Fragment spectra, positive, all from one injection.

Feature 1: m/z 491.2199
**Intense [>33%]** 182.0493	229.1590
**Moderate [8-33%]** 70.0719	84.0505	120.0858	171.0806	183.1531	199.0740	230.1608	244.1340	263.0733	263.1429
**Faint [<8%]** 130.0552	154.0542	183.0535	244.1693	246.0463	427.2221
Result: Likely formula C20H34N4O8S ([M+H]+, ion C20H35N4O8S+). A better scan would help confirm this. Retention 147 s.
Assigned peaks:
  244.1693 C16H22NO+
  244.1340 C15H18NO2+
  229.1590 C16H21O+
  182.0493 C5H12NO4S+
  171.0806 C12H11O+
  154.0542 C4H12NO3S+
  120.0858 C5H14NS+

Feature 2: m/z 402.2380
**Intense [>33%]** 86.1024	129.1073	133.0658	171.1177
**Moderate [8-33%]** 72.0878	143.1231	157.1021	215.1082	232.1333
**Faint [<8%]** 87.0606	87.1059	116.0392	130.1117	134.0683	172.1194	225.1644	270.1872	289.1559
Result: Best ion formula, uncertain: C17H32N5O6+. The call may need more than this one scan. Retention 148 s.
Assigned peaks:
  289.1559 C16H21N2O3+
  232.1333 C14H18NO2+
  215.1082 C14H15O2+
  171.1177 C13H15+
  157.1021 C12H13+
  133.0658 C9H9O+

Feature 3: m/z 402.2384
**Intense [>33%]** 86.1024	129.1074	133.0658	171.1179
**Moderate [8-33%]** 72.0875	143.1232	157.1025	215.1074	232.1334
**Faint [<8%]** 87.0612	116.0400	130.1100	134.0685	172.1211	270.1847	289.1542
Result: Best ion formula, uncertain: C17H32N5O6+. The call may need more than this one scan. Retention 149 s.
Assigned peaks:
  289.1542 C16H21N2O3+
  232.1334 C14H18NO2+
  215.1074 C14H15O2+
  171.1179 C13H15+
  157.1025 C12H13+
  133.0658 C9H9O+

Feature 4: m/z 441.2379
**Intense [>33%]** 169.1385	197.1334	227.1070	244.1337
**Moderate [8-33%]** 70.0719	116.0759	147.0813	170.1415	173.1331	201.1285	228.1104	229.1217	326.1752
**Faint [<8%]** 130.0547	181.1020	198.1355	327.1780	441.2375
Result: Best ion formula, uncertain: C20H33N4O7+. The call may need more than this one scan. Retention 149 s.
Assigned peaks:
  441.2375 C20H33N4O7+ precursor
  244.1337 C15H18NO2+
  229.1217 C15H17O2+
  227.1070 C15H15O2+
  201.1285 C14H17O+
  197.1334 C15H17+
  181.1020 C14H13+
  173.1331 C13H17+
  147.0813 C10H11O+

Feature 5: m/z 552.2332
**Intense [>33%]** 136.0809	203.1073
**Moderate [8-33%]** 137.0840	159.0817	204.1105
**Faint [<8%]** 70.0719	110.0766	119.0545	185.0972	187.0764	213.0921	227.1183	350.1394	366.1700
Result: Likely formula C24H33N5O10 ([M+H]+, ion C24H34N5O10+). A better scan would help confirm this. Retention 150 s.
Structure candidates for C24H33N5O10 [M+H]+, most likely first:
  CC(NC(=O)C(N)CC(=O)O)C(=O)NC(Cc1ccc(O)cc1)C(=O)N1CCCC1C(=O)NC(CO)C(=O)O (44%)
  not listed (56%)
Assigned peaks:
  203.1073 C13H15O2+
  187.0764 C12H11O2+
  159.0817 C11H11O+

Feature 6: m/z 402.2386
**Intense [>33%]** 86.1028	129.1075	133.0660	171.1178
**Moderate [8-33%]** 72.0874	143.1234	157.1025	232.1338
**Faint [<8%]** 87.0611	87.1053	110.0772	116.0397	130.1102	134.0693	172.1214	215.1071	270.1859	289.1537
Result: Best ion formula, uncertain: C17H32N5O6+. The call may need more than this one scan. Retention 151 s.
Assigned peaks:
  232.1338 C14H18NO2+
  215.1071 C14H15O2+
  171.1178 C13H15+
  157.1025 C12H13+
  133.0660 C9H9O+

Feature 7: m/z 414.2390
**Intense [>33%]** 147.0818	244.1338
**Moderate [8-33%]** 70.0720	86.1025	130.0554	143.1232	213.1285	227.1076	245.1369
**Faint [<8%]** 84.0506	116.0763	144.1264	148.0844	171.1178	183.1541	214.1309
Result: Likely formula C18H31N5O6 ([M+H]+, ion C18H32N5O6+). A better scan would help confirm this. Retention 152 s.
Structure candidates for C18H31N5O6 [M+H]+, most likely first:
  CCC(C)C(NC(=O)CN)C(=O)N1CCCC1C(=O)NC(CCC(N)=O)C(=O)O (in silico) (8%)
  CC(C)CC(NC(=O)CN)C(=O)N1CCCC1C(=O)NC(CCC(N)=O)C(=O)O (in silico) (4%)
  not listed (88%)
Assigned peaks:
  244.1338 C15H18NO2+
  227.1076 C15H15O2+
  213.1285 C15H17O+
  147.0818 C10H11O+

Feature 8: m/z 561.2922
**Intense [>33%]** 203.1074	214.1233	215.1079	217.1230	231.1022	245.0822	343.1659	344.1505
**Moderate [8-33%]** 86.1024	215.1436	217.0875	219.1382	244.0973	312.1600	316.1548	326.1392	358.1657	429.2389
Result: Best ion formula, uncertain: C23H41N6O10+. A better scan would help confirm this. Retention 153 s.
Assigned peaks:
  358.1657 C20H24NO5+
  244.0973 C14H14NO3+
  231.1022 C14H15O3+
  219.1382 C14H19O2+
  217.1230 C14H17O2+
  215.1436 C15H19O+
  214.1233 C14H16NO+
  203.1074 C13H15O2+

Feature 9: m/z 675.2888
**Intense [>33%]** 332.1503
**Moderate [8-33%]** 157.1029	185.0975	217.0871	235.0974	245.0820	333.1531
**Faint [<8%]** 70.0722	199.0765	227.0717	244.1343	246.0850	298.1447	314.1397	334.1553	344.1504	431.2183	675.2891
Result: Likely formula C27H42N6O14 ([M+H]+, ion C27H43N6O14+). Class: Polypeptides. A better scan would help confirm this. Retention 156 s.
Assigned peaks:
  675.2891 C27H43N6O14+ precursor
  185.0975 C13H13O+
  157.1029 C12H13+

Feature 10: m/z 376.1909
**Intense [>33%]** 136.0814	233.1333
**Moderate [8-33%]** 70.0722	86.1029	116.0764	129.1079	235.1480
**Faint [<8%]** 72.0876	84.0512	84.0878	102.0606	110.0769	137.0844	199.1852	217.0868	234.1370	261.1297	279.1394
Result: The ion is C19H26N3O5+. Some main peaks are unassigned, so the spectrum may be mixed. Retention 156 s.

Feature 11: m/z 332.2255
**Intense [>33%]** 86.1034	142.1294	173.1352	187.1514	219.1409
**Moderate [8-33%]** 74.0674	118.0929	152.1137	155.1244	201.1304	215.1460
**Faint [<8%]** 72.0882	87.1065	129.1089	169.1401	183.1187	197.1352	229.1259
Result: Best ion formula, uncertain: C20H30NO3+. The call may need more than this one scan. Some main peaks are unassigned, so the spectrum may be mixed. Retention 171 s.

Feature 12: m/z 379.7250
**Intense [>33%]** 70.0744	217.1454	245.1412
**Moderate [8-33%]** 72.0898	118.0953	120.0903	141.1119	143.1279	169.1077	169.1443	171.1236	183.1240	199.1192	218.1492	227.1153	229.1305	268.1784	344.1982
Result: Unknown. Retention 210 s.

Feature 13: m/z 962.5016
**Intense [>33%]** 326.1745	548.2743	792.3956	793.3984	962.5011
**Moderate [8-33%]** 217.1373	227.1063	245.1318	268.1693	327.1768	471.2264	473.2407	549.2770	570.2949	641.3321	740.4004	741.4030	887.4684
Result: Likely formula C48H67N9O12 ([M+H]+, ion C48H68N9O12+). Retention 227 s.
Structure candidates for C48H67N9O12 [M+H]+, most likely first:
  CC(NC(=O)C(N)C(C)C)C(=O)N1CCCC1C(=O)NC(Cc1ccccc1)C(=O)N1CCCC1C(=O)NC(CCC(=O)O)C(=O)NC(C(=O)NC(Cc1ccccc1)C(=O)NCC(=O)O)C(C)C (in silico) (14%)
  not listed (86%)
Assigned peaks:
  962.5011 C48H68N9O12+ precursor
  887.4684 C46H63N8O10+
  268.1693 C18H22NO+

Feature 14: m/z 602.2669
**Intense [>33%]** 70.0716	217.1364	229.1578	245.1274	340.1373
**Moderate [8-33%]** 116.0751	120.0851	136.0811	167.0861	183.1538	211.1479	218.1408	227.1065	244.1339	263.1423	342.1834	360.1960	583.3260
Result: Likely formula C29H39N5O7S ([M+H]+, ion C29H40N5O7S+). A better scan would help confirm this. Retention 233 s.
Structure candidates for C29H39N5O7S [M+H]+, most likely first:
  CSCCC(NC(=O)C1CCC(=O)N1)C(=O)N1CCCC1C(=O)NC(Cc1ccccc1)C(=O)N1CCCC1C(=O)O (in silico) (12%)
  not listed (88%)
Assigned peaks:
  244.1339 C15H18NO2+
  229.1578 C16H21O+
  217.1364 C10H21N2OS+
  211.1479 C16H19+
  120.0851 C5H14NS+

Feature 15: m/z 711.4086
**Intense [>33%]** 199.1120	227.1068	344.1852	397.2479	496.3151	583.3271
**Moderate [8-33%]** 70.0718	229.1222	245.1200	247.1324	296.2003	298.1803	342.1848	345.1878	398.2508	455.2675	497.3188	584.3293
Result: Tentative formulas, best first: C41H59O10+ (score 0.11, explains 93%). Retention 237 s.

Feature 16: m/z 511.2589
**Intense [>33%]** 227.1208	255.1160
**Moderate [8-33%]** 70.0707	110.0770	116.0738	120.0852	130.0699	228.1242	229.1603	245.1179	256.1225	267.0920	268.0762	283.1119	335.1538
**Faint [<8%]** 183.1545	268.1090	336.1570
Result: Likely formula C27H34N4O6 ([M+H]+, ion C27H35N4O6+). A better scan would help confirm this. Retention 251 s.
Assigned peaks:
  268.1090 C15H14N3O2+
  268.0762 C19H10NO+
  267.0920 C19H11N2+
  255.1160 C20H15+
  245.1179 C15H17O3+
  229.1603 C16H21O+

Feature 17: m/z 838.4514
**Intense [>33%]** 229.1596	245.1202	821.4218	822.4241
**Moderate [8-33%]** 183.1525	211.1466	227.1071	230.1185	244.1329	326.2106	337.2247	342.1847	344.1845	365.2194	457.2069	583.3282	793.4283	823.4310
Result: Mass differences fit NH3 to 821.4218, CH3NO to 793.4283. Retention 254 s.

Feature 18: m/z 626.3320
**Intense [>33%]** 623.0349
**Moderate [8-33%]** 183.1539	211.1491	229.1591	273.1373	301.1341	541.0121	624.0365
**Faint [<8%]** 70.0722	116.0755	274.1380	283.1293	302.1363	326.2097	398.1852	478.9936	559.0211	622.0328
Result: Likely formula C31H43N7O7 ([M+H]+, ion C31H44N7O7+). Some main peaks are unassigned, so the spectrum may be mixed. Retention 259 s.

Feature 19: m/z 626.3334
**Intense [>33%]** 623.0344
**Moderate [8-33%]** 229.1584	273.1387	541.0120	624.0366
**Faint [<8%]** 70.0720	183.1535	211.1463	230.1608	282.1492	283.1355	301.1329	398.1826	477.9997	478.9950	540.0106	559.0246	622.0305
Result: The ion is C31H44N7O7+. A better scan would help confirm this. Some main peaks are unassigned, so the spectrum may be mixed. Retention 261 s.

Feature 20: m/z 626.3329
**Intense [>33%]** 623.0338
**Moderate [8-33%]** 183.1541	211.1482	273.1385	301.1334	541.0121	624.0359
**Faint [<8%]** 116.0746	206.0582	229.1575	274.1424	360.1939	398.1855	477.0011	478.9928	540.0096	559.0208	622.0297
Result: Likely formula C31H43N7O7 ([M+H]+, ion C31H44N7O7+). Some main peaks are unassigned, so the spectrum may be mixed. Retention 270 s.

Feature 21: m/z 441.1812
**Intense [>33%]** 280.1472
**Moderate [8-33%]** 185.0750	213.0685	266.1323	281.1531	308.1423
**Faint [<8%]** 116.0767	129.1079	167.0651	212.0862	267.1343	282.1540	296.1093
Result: Likely formula C22H24N4O6 ([M+H]+, ion C22H25N4O6+). A better scan would help confirm this. Retention 277 s.
Structure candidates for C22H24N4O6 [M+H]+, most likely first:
  CC(C)C(NC(=O)c1cc2c(cn1)[nH]c1ccccc12)C(=O)NC(CCC(=O)O)C(=O)O (in silico) (19%)
  not listed (81%)
Assigned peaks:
  308.1423 C18H18N3O2+
  296.1093 C21H14NO+
  280.1472 C17H18N3O+
  213.0685 C17H9+
  167.0651 C4H11N2O5+

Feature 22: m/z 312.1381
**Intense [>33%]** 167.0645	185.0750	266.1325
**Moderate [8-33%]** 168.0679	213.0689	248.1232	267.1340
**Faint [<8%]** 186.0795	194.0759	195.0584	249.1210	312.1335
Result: Best ion formula, uncertain: C17H18N3O3+. A better scan would help confirm this. Some main peaks are unassigned, so the spectrum may be mixed. Retention 304 s.

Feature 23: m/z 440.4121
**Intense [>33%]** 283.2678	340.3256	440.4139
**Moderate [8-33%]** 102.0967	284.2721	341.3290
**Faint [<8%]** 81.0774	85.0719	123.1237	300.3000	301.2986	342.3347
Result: The ion is C27H54NO3+. A better scan would help confirm this. Some main peaks are unassigned, so the spectrum may be mixed. Retention 353 s.

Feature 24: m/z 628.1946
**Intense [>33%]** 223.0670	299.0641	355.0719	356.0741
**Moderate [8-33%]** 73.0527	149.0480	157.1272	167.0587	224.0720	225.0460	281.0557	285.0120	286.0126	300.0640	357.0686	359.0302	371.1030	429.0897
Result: Likely siloxane background ion. Retention 467 s.

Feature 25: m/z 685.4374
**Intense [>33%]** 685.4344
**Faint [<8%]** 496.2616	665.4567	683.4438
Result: Best ion formula, uncertain: C42H63NaO4P+. This ion alone may not settle the call. Retention 502 s.

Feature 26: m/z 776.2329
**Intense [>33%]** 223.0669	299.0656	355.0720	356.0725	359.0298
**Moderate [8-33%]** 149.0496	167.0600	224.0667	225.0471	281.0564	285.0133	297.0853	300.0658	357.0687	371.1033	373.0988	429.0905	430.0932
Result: Likely siloxane background ion. Retention 512 s.

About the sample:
Organism or sample type: Staphylococcus aureus
Acquired on: maXis
Preparation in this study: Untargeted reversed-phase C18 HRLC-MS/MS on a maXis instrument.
Method: RP-C18 untargeted LC-MS/MS, maXis
Medium: RPMI
Data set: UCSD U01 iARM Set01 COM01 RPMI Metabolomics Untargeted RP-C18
